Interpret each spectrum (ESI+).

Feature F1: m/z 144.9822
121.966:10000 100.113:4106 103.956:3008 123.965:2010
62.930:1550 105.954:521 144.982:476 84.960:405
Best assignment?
Reads as inorganic or metal-containing ion. Retention 5.0 min.

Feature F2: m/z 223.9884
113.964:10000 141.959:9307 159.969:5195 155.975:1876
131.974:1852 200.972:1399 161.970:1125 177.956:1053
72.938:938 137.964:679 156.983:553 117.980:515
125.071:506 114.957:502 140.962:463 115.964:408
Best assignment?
Reads as inorganic or metal-containing ion. Retention 4.9 min.

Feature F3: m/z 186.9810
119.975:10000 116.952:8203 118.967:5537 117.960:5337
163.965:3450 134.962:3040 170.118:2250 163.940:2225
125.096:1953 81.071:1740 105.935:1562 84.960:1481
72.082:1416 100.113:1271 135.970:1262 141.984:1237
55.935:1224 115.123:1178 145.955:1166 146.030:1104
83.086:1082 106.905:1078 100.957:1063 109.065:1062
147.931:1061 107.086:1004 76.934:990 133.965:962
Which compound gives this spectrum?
Reads as inorganic or metal-containing ion. Retention 5.1 min.

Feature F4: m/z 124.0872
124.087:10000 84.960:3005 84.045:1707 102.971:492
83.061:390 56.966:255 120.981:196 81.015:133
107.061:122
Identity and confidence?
Tentative composition C6H10N3+. This scan alone may not settle the call. Retention 5.0 min.

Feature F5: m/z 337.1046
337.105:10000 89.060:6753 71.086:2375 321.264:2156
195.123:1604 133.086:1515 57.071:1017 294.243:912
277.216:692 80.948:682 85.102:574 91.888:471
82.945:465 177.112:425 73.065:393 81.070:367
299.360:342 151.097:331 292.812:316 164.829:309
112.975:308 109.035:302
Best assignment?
Tentative composition C18H18NaO5+. This scan alone may not settle the call. Retention 5.1 min.
Annotated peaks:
337.105 C18H18NaO5+ precursor
85.102 C6H13+
81.070 C6H9+
73.065 C4H9O+
71.086 C5H11+
57.071 C4H9+

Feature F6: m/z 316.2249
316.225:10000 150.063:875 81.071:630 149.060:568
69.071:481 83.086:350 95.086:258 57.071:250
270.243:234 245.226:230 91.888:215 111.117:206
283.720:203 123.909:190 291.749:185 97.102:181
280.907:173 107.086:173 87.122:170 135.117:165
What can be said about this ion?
Composition C18H31NNaO2+; not identified further. This ion alone may not settle the call. Retention 5.1 min.
Annotated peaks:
316.225 C18H31NNaO2+ precursor
245.226 C18H29+ (loss of H2NNaO2)
149.060 C9H9O2+ (loss of C9H22NNa)
135.117 C10H15+ (loss of C8H16NNaO2)
111.117 C8H15+
107.086 C8H11+
97.102 C7H13+
95.086 C7H11+
83.086 C6H11+
81.071 C6H9+
69.071 C5H9+
57.071 C4H9+

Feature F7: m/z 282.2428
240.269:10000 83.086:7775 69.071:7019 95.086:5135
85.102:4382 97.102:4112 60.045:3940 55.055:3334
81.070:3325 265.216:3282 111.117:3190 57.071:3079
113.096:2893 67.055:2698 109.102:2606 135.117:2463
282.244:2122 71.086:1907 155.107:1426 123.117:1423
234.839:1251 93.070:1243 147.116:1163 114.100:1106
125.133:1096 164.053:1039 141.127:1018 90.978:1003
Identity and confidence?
Composition C17H32NO2+; not identified further. Retention 5.0 min.
Annotated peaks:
282.244 C17H32NO2+ precursor
265.216 C17H29O2+ (loss of NH3)
155.107 C9H15O2+ (loss of C8H17N)
147.116 C11H15+ (loss of C6H17NO2)
141.127 C9H17O+ (loss of C8H15NO)
135.117 C10H15+ (loss of C7H17NO2)
125.133 C9H17+ (loss of C8H15NO2)
123.117 C9H15+ (loss of C8H17NO2)
113.096 C7H13O+ (loss of C10H19NO)
111.117 C8H15+ (loss of C9H17NO2)
109.102 C8H13+ (loss of C9H19NO2)
97.102 C7H13+ (loss of C10H19NO2)
95.086 C7H11+ (loss of C10H21NO2)
93.070 C7H9+ (loss of C10H23NO2)
85.102 C6H13+ (loss of C11H19NO2)
83.086 C6H11+ (loss of C11H21NO2)
81.070 C6H9+
71.086 C5H11+
69.071 C5H9+
67.055 C5H7+
60.045 C2H6NO+
57.071 C4H9+
55.055 C4H7+

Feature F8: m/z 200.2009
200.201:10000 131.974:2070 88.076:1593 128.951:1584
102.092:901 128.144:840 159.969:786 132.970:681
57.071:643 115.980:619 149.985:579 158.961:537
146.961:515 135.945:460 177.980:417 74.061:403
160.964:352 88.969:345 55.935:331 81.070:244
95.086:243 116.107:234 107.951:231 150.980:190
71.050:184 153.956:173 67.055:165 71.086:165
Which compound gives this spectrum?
Likely formula C12H25NO ([M+H]+, ion C12H26NO+). Retention 5.2 min.

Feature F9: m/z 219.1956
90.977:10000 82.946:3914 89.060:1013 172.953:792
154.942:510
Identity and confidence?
Tentative composition C12H27O3+. This scan alone may not settle the call. Some main peaks are unassigned, so the spectrum may be mixed. Retention 5.0 min.

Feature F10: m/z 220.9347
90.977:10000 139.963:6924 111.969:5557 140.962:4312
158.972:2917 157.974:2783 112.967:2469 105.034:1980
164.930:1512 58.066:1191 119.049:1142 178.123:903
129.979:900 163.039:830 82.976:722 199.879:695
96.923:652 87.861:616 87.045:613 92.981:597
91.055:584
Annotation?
Reads as inorganic or metal-containing ion. Retention 5.0 min.

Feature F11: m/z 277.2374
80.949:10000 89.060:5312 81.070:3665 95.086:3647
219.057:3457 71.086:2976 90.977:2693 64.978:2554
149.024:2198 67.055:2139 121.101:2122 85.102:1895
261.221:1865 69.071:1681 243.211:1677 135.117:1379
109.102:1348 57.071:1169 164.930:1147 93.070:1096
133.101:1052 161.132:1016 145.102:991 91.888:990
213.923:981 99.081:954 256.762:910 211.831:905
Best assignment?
Likely formula C15H32O4 ([M+H]+, ion C15H33O4+). Retention 5.1 min.
Annotated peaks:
161.132 C12H17+ (loss of C3H16O4)
135.117 C10H15+ (loss of C5H18O4)
133.101 C10H13+ (loss of C5H20O4)
121.101 C9H13+ (loss of C6H20O4)
109.102 C8H13+ (loss of C7H20O4)
99.081 C6H11O+ (loss of C9H22O3)
95.086 C7H11+ (loss of C8H22O4)
93.070 C7H9+ (loss of C8H24O4)
85.102 C6H13+ (loss of C9H20O4)
81.070 C6H9+ (loss of C9H24O4)
71.086 C5H11+
69.071 C5H9+
67.055 C5H7+
57.071 C4H9+
Possible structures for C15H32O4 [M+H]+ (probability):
2-[2-(2-nonoxyethoxy)ethoxy]ethanol, CCCCCCCCCOCCOCCOCCO, p=27%
other, p=73%

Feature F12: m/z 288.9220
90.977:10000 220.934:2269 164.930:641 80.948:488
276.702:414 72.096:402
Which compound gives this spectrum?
Reads as inorganic or metal-containing ion. Retention 5.2 min.

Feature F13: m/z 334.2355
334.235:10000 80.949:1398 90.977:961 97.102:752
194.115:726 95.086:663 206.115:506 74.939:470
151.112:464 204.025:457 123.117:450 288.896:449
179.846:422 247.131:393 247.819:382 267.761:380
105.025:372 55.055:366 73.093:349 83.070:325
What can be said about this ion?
Composition C18H33NNaO3+; not identified further. This ion alone may not settle the call. Retention 5.1 min.

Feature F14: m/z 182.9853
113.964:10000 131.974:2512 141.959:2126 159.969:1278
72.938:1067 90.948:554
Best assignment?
Reads as inorganic or metal-containing ion. Retention 4.9 min.

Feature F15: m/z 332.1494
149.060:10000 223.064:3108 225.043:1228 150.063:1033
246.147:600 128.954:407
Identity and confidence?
[M+NH4]+ of C18H18O5, probably Diethylene glycol dibenzoate, O=C(OCCOCCOC(=O)c1ccccc1)c1ccccc1. Class: Benzene and substituted derivatives. This scan alone may not settle the call. Retention 5.1 min.
Annotated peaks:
149.060 C9H9O2+ (loss of C9H13NO3)
Possible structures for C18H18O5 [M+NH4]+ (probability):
Diethylene glycol dibenzoate, O=C(OCCOCCOC(=O)c1ccccc1)c1ccccc1, p=81%
other, p=19%

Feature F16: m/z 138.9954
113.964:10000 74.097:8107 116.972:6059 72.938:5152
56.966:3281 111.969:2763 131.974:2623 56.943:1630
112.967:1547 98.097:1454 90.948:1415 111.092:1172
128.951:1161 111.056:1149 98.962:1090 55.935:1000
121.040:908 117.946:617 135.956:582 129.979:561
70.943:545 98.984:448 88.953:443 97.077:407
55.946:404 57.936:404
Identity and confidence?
Reads as inorganic or metal-containing ion. Retention 5.2 min.

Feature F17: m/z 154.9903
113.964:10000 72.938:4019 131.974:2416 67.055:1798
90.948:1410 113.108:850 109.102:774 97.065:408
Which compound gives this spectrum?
Probably not a sample metabolite as such: iron adduct ion, FeC4H7N2O+. Retention 4.9 min.

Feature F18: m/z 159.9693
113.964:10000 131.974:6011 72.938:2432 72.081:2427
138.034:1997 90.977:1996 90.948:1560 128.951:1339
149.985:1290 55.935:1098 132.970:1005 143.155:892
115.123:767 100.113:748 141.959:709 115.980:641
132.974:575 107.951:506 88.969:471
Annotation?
Reads as inorganic or metal-containing ion. Retention 5.1 min.

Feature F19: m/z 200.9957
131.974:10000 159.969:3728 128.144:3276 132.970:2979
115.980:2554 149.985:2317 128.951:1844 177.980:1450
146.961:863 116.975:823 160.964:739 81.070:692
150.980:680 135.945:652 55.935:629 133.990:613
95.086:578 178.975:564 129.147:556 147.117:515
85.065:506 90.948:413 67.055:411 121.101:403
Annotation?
Reads as inorganic or metal-containing ion. Retention 5.2 min.

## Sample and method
Mass spectrometer: Q Exactive
Study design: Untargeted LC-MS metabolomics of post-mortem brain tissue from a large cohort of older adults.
Run type: blank
Study: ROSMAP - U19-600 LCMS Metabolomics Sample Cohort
